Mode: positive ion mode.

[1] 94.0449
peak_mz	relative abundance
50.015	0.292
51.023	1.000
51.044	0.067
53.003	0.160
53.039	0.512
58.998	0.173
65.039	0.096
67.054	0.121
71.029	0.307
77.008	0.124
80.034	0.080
Unknown. Observed at 9.3 min.

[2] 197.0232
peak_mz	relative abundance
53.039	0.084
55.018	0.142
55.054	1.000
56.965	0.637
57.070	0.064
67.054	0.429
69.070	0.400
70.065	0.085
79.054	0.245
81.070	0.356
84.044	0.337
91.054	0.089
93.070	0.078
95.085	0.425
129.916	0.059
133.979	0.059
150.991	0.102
Small ions: 57.070 C4H9+, 55.054 C4H7+, 55.018 C3H3O+, 53.039 C4H5+. Observed at 10.0 min.

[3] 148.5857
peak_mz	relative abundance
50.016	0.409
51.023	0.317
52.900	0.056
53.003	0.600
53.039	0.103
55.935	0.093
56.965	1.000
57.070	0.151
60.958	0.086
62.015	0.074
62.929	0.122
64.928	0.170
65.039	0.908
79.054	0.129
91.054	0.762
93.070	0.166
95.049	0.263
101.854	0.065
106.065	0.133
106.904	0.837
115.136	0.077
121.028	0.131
Unassigned. Observed at 10.0 min.

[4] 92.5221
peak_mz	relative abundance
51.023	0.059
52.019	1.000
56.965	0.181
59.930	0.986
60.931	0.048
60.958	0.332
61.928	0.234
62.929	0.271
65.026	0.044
No annotation. Observed at 10.8 min.

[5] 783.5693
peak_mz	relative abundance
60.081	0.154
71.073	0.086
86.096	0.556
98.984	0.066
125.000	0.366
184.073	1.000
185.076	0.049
Tentative composition C42H82NNaO8P+. Class: Glycerophospholipids. What was isolated is the M+1 isotope of that ion. Observed at 11.6 min.

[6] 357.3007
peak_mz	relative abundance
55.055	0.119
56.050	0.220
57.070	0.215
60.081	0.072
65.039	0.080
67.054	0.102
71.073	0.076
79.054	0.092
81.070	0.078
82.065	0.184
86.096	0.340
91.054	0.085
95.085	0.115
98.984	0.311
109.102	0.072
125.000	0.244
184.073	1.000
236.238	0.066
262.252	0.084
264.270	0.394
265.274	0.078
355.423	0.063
Small ions: 109.102 C8H13+, 95.085 C7H11+, 91.054 C7H7+, 86.096 C5H12N+, 82.065 C5H8N+, 81.070 C6H9+, 79.054 C6H7+, 67.054 C5H7+, 65.039 C5H5+, 60.081 C3H10N+, 57.070 C4H9+, 56.050 C3H6N+, 55.055 C4H7+. Observed at 11.7 min.

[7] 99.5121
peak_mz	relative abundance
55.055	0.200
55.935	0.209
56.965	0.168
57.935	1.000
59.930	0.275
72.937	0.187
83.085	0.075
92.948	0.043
No annotation. Observed at 12.1 min.

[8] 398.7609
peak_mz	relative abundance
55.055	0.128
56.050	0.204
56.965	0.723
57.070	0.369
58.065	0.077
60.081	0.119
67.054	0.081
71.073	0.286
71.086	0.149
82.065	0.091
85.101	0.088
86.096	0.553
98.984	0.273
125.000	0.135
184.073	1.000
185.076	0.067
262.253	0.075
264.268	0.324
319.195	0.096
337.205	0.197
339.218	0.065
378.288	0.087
Small ions: 86.096 C5H12N+, 85.101 C6H13+, 82.065 C5H8N+, 71.086 C5H11+, 67.054 C5H7+, 60.081 C3H10N+, 58.065 C3H8N+, 57.070 C4H9+, 56.050 C3H6N+, 55.055 C4H7+. Observed at 13.2 min.

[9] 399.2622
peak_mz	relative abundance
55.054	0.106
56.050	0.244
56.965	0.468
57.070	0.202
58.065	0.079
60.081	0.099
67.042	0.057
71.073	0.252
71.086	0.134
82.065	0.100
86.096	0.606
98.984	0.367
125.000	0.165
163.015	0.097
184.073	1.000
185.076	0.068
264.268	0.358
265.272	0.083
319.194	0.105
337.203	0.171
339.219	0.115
Small ions: 86.096 C5H12N+, 82.065 C5H8N+, 71.086 C5H11+, 60.081 C3H10N+, 58.065 C3H8N+, 57.070 C4H9+, 56.050 C3H6N+, 55.054 C4H7+. Observed at 13.5 min.

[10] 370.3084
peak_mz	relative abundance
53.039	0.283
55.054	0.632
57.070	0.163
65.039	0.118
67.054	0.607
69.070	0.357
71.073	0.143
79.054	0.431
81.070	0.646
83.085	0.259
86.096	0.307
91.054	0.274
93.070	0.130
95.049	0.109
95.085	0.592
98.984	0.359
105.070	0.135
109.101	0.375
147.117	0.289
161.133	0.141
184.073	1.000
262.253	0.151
Small ions: 161.133 C12H17+, 147.117 C11H15+, 109.101 C8H13+, 105.070 C8H9+, 95.085 C7H11+, 93.070 C7H9+, 91.054 C7H7+, 86.096 C5H12N+, 83.085 C6H11+, 81.070 C6H9+, 79.054 C6H7+, 69.070 C5H9+, 67.054 C5H7+, 65.039 C5H5+, 57.070 C4H9+, 55.054 C4H7+, 53.039 C4H5+. Commonly read as 91.054 (benzyl or tropylium), though other structures fit. Observed at 14.0 min.

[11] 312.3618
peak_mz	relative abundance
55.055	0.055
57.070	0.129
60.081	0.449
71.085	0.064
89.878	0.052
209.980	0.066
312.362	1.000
[M]+ of C21H46N; probably trimethyl(octadecyl)azanium, CCCCCCCCCCCCCCCCCC[N+](C)(C)C or a near isomer. Observed at 15.0 min.
Possible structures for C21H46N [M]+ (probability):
- trimethyl(octadecyl)azanium, CCCCCCCCCCCCCCCCCC[N+](C)(C)C 76%
- something else 24%
Peak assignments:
- 55.055: C4H7+
- 57.070: C4H9+
- 60.081: C3H10N+
- 71.085: C5H11+
- 312.362: C21H46N+ precursor

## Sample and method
Sample origin: Homo sapiens
Mass spectrometer: Q Exactive
Study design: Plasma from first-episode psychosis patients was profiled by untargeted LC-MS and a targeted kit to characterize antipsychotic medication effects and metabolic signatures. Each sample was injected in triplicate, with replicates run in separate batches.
Material: plasma
Clinical group: first episode psychosis
Dataset: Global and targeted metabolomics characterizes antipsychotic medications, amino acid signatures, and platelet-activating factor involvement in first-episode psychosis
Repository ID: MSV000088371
